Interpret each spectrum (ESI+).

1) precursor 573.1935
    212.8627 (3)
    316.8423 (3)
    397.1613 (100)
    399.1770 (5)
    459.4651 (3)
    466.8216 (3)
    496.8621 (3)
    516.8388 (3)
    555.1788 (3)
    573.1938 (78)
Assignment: Candidate ion formulas, none certain: C24H33N2O14+ (score 0.45, explains 46%). Mass differences fit C6H8O6 to 397.1613. CE 15.

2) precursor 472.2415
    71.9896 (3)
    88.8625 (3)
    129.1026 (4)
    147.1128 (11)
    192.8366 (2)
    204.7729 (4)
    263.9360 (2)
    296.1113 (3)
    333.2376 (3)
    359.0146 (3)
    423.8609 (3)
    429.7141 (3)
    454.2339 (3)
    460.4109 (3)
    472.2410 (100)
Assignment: Low-mass fragments fit 147.1128 C6H15N2O2+, 129.1026 C6H13N2O+. CE 20.

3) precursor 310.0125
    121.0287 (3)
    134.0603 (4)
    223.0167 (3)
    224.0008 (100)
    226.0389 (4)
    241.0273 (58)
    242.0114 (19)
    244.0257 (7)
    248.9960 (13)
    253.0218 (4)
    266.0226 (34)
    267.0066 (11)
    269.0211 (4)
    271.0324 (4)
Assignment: Reads as metal adduct ion. (p = 0.57). CE 20.

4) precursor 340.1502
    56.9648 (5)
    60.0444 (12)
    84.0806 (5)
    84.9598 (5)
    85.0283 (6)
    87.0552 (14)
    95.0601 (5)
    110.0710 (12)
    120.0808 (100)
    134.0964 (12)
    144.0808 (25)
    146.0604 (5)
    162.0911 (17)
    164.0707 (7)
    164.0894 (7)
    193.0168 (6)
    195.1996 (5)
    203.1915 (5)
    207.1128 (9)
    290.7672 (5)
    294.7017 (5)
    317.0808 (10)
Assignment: Candidate ion formulas, none certain: C15H22N3O6+ (score 0.12, explains 64%). Low-mass fragments fit 144.0808 C10H10N+, 134.0964 C9H12N+, 120.0808 C8H10N+, 110.0710 C5H8N3+, 87.0552 C3H7N2O+, 85.0283 C4H5O2+, 84.0806 C5H10N+, 60.0444 C2H6NO+. Commonly read as 120.0808 (phenylalanine immonium), though other structures fit. CE 50.

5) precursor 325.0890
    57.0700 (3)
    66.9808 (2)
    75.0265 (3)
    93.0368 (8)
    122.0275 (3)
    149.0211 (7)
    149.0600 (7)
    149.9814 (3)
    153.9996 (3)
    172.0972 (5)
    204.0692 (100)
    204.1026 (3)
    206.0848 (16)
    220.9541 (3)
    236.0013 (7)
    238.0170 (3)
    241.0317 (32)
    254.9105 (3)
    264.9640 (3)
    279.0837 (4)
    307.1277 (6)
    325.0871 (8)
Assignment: Candidate ion formulas, none certain: C11H21N2O5S2+ (score 0.34, explains 67%). CE 20.

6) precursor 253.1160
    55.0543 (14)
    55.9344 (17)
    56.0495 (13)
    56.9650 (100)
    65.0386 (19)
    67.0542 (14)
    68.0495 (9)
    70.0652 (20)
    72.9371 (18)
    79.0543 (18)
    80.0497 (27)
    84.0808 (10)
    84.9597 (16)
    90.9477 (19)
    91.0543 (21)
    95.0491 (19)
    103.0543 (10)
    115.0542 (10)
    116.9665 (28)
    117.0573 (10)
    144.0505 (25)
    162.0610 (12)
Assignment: The ion is C10H18N2NaO4+. A better scan would help confirm this. CE 80.

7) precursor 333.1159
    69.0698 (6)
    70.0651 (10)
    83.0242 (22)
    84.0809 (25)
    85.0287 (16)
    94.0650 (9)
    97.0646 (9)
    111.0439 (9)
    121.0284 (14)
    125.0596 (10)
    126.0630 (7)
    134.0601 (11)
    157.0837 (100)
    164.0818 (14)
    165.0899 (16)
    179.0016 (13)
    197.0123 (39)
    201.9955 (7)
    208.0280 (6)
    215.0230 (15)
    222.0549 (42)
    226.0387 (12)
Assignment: Mass differences fit C6H8O6 to 157.0837. Low-mass fragments fit 164.0818 C8H10N3O+, 125.0596 C7H9O2+, 111.0439 C6H7O2+, 97.0646 C6H9O+, 94.0650 C6H8N+, 85.0287 C4H5O2+, 84.0809 C5H10N+, 83.0242 C3H3N2O+, 70.0651 C4H8N+, 69.0698 C5H9+. Commonly read as 84.0809 (lysine or pipecolate immonium), though other structures fit. CE 50.

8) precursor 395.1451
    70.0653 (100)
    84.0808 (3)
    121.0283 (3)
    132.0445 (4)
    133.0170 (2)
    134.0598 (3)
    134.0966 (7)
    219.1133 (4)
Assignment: Low-mass fragments fit 134.0966 C9H12N+, 70.0653 C4H8N+. Commonly read as 70.0653 (proline immonium), though other structures fit. CE 50.

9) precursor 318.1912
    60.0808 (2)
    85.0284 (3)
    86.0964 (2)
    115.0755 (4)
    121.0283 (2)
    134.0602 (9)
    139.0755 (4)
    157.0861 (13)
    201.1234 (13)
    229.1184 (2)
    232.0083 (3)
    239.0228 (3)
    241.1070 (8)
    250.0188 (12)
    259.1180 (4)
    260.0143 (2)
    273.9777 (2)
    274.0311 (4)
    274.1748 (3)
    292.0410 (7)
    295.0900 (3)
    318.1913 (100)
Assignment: Ion formula probably C15H28NO6+. The call may need more than this one scan. CE 20.

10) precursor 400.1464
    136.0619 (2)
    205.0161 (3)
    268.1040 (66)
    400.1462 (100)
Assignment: Likely formula C15H21N5O8 ([M+H]+, ion C15H22N5O8+). A better scan would help confirm this. (p = 0.92). CE 15.
Structure candidates for C15H21N5O8 [M+H]+, most likely first: OCC1OC(Nc2ncnc3c2ncn3C2OC(CO)C(O)C2O)C(O)C1O 0.15 | Nc1ncnc2c1ncn2C1OC(COC2OC(CO)C(O)C2O)C(O)C1O 0.03 | other 0.82
Fragment ions: 400.1462 = C15H22N5O8+ (precursor) | 268.1040 = C10H14N5O4+

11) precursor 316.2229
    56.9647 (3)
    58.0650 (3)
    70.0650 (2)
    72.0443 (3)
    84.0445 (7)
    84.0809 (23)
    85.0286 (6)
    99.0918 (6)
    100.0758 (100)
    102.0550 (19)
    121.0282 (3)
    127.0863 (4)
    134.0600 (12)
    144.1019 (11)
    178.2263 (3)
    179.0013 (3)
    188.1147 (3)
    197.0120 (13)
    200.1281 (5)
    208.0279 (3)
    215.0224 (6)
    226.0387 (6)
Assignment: Ion formula probably C15H30N3O4+. A better scan would help confirm this. (p = 0.78). CE 50.
Fragment ions: 200.1281 = C10H18NO3+ | 144.1019 = C7H14NO2+ | 134.0600 = C8H8NO+ | 127.0863 = C6H11N2O+ | 102.0550 = C4H8NO2+ | 100.0758 = C5H10NO+ | 99.0918 = C5H11N2+ | 85.0286 = C4H5O2+ | 84.0809 = C5H10N+ | 84.0445 = C4H6NO+

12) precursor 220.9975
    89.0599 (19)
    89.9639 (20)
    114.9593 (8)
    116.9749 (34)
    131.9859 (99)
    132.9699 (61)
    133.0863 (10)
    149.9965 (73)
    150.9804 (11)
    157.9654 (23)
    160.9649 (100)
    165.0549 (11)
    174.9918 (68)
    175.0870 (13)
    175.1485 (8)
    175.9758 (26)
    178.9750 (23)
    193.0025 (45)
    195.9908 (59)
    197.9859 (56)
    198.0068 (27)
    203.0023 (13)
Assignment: Reads as iron adduct ion (FeC3H9N4O4+). (p = 0.88). CE 20.

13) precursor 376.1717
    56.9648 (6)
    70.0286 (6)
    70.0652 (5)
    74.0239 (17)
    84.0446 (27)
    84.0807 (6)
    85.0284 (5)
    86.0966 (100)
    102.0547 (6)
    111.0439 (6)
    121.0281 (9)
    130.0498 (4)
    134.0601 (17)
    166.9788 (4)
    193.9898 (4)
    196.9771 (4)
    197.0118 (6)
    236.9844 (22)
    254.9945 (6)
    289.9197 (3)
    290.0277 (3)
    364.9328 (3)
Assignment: Ion formula probably C15H26N3O8+. (p = 0.53). CE 60.
Fragment ions: 134.0601 = C8H8NO+ | 130.0498 = C5H8NO3+ | 121.0281 = C7H5O2+ | 111.0439 = C6H7O2+ | 102.0547 = C4H8NO2+ | 86.0966 = C5H12N+ | 85.0284 = C4H5O2+ | 84.0807 = C5H10N+ | 84.0446 = C4H6NO+ | 74.0239 = C2H4NO2+ | 70.0652 = C4H8N+ | 70.0286 = C3H4NO+

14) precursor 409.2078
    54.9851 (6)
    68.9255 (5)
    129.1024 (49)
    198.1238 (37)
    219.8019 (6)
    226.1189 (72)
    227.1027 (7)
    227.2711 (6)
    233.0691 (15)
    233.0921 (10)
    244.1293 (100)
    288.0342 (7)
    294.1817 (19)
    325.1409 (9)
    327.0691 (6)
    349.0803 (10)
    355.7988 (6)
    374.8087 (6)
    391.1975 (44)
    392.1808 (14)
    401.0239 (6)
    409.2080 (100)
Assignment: Candidate ion formulas, none certain: C19H29N4O6+ (score 0.53, explains 67%). Top candidate: [M+H]+ of C19H28N4O6. If C19H29N4O6+: fragment formulas: 391.1975 C19H27N4O5+, 325.1409 C15H21N2O6+, 294.1817 C15H24N3O3+, 244.1293 C10H18N3O4+, 233.0921 C12H13N2O3+, 227.1027 C10H15N2O4+, 226.1189 C10H16N3O3+, 198.1238 C9H16N3O2+, 129.1024 C6H13N2O+. Mass differences fit NH3 to 392.1808, H2O to 391.1975. CE 20.

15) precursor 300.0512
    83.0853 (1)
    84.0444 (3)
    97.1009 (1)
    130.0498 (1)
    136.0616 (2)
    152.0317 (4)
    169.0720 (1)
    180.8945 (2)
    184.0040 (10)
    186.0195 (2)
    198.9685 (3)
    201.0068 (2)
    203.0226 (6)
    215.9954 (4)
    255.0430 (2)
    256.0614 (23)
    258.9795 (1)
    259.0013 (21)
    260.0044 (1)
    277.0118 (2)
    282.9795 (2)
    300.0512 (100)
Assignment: Mass differences fit CO2 to 256.0614. Low-mass fragments fit 169.0720 C6H9N4O2+, 136.0616 C5H6N5+, 130.0498 C5H8NO3+, 97.1009 C7H13+, 84.0444 C4H6NO+, 83.0853 C6H11+. CE 20.

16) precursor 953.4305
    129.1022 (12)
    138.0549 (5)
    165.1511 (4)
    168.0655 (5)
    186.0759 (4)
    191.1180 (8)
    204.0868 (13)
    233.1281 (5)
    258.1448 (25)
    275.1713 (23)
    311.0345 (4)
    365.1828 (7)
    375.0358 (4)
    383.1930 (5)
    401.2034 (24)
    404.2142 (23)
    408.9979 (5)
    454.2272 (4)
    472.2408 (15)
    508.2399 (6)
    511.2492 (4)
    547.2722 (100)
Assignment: Tentatively (NAG)(NAM)-AeKA[3-NH2-G], CC(=O)NC1C(OC2C(CO)OC(O)C(NC(C)=O)C2OC(C)C(=O)NC(C)C(=O)NC(CCC(=O)NC(CCCCNC(=O)CN)C(=O)NC(C)C(=O)O)C(=O)O)OC(CO)C(O)C1O or a related isomer (C38H64N8O20, [M+H]+). (p = 0.57). CE 20.
Structure candidates for C38H64N8O20 [M+H]+, most likely first: (NAG)(NAM)-AeKA[3-NH2-G], CC(=O)NC1C(OC2C(CO)OC(O)C(NC(C)=O)C2OC(C)C(=O)NC(C)C(=O)NC(CCC(=O)NC(CCCCNC(=O)CN)C(=O)NC(C)C(=O)O)C(=O)O)OC(CO)C(O)C1O 0.18 | other 0.82
Fragment ions: 383.1930 = C17H27N4O6+ | 275.1713 = C11H23N4O4+ | 258.1448 = C11H20N3O4+ | 233.1281 = C13H17N2O2+ | 204.0868 = C8H14NO5+ | 191.1180 = C11H15N2O+ | 186.0759 = C8H12NO4+ | 168.0655 = C8H10NO3+ | 138.0549 = C7H8NO2+ | 129.1022 = C6H13N2O+

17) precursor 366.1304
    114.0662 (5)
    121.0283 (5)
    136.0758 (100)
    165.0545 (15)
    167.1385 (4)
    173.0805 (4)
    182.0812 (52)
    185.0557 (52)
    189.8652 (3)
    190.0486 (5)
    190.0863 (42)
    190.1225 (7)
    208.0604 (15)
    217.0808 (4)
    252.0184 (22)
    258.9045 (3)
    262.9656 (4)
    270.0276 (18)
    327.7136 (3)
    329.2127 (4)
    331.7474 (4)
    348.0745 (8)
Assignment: Ion formula probably C16H20N3O7+. (p = 0.54). CE 20.
Fragment ions: 208.0604 = C10H10NO4+ | 190.1225 = C12H16NO+ | 190.0863 = C11H12NO2+ | 185.0557 = C7H9N2O4+ | 182.0812 = C9H12NO3+ | 173.0805 = C8H13O4+ | 165.0545 = C9H9O3+ | 136.0758 = C8H10NO+ | 121.0283 = C7H5O2+ | 114.0662 = C4H8N3O+

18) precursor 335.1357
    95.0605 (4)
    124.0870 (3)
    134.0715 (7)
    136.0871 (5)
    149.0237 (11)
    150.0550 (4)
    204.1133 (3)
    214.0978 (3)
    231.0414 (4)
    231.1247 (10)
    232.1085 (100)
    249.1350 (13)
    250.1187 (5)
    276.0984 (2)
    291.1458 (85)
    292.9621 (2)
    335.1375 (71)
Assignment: Ion formula probably C15H19N4O5+. (p = 0.82). CE 15.
Fragment ions: 335.1375 = C15H19N4O5+ (precursor) | 291.1458 = C14H19N4O3+ | 250.1187 = C12H16N3O3+ | 249.1350 = C12H17N4O2+ | 232.1085 = C12H14N3O2+ | 231.1247 = C12H15N4O+ | 150.0550 = C8H8NO2+ | 149.0237 = C8H5O3+ | 136.0871 = C7H10N3+ | 134.0715 = C7H8N3+ | 95.0605 = C5H7N2+

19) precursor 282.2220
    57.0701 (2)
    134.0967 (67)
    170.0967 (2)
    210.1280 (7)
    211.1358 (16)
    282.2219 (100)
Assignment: Tentatively N-phenyl-4-(2,4,4-trimethylpentan-2-yl)aniline, CC(C)(C)CC(C)(C)c1ccc(Nc2ccccc2)cc1 (C20H27N, [M+H]+). Likely class: Benzene and substituted derivatives. (p = 0.57). CE 40.
Structure candidates for C20H27N [M+H]+, most likely first: N-phenyl-4-(2,4,4-trimethylpentan-2-yl)aniline, CC(C)(C)CC(C)(C)c1ccc(Nc2ccccc2)cc1 0.57 | DBDPA, CC(C)(C)c1ccc(Nc2ccc(C(C)(C)C)cc2)cc1 0.10 | 4-(2-methylheptan-2-yl)-N-phenylaniline, CCCCCC(C)(C)c1ccc(Nc2ccccc2)cc1 0.06 | other 0.27
Fragment ions: 282.2219 = C20H28N+ (precursor) | 211.1358 = C15H17N+• | 210.1280 = C15H16N+ | 134.0967 = C9H12N+

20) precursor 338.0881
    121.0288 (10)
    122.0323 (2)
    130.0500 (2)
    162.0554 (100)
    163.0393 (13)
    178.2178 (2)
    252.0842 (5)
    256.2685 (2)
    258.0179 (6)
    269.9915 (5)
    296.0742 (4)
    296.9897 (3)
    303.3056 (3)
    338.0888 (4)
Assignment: Candidate ion formulas, none certain: C16H20NO3S2+ (score 0.79, explains 61%); C15H16NO8+ (score 0.20, explains 55%). Top candidate: [M+H]+ of C16H19NO3S2. If C16H20NO3S2+: assigned ions: 252.0842 C16H14NS+, 163.0393 C9H7O3+, 162.0554 C9H8NO2+, 121.0288 C7H5O2+. CE 20.

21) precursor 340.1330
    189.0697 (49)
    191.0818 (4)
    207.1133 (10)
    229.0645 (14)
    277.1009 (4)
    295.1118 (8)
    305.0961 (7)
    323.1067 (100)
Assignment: Likely CC1(C)SC(CNC(=O)C(N)c2ccc(O)cc2)NC1C(=O)O (C15H21N3O4S, [M+H]+). (p = 0.71). CE 20.
Structure candidates for C15H21N3O4S [M+H]+, most likely first: CC1(C)SC(CNC(=O)C(N)c2ccc(O)cc2)NC1C(=O)O 0.71 | other 0.29
Fragment ions: 323.1067 = C15H19N2O4S+ | 305.0961 = C15H17N2O3S+ | 295.1118 = C14H19N2O3S+ | 229.0645 = C9H13N2O3S+ | 207.1133 = C11H15N2O2+ | 191.0818 = C10H11N2O2+ | 189.0697 = C7H13N2O2S+ (*NCC1NC(C(=O)O)C(C)(C)S1)

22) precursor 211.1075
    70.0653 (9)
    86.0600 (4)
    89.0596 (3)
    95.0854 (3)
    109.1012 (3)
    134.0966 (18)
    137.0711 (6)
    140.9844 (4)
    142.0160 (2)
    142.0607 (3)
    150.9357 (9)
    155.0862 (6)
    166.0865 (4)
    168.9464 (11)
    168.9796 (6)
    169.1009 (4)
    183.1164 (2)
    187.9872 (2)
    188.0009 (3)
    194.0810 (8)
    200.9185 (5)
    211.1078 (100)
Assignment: Likely formula C10H14N2O3 ([M+H]+, ion C10H15N2O3+). Likely class: Carboxylic acids and derivatives. A better scan would help confirm this. (p = 0.82). CE 20.
Structure candidates for C10H14N2O3 [M+H]+, most likely first: Cyclic-Pro-hyp, O=C1C2CC(O)CN2C(=O)C2CCCN12 0.35 | C=CCC1C(=O)N2CCCC2C(=O)N1O 0.03 | other 0.62
Fragment ions: 211.1078 = C10H15N2O3+ (precursor) | 194.0810 = C10H12NO3+ | 166.0865 = C9H12NO2+ | 137.0711 = C7H9N2O+ | 134.0966 = C9H12N+ | 109.1012 = C8H13+ | 95.0854 = C7H11+ | 89.0596 = C4H9O2+ | 86.0600 = C4H8NO+ | 70.0653 = C4H8N+

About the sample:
Species named by the depositors: Homo sapiens
Dataset: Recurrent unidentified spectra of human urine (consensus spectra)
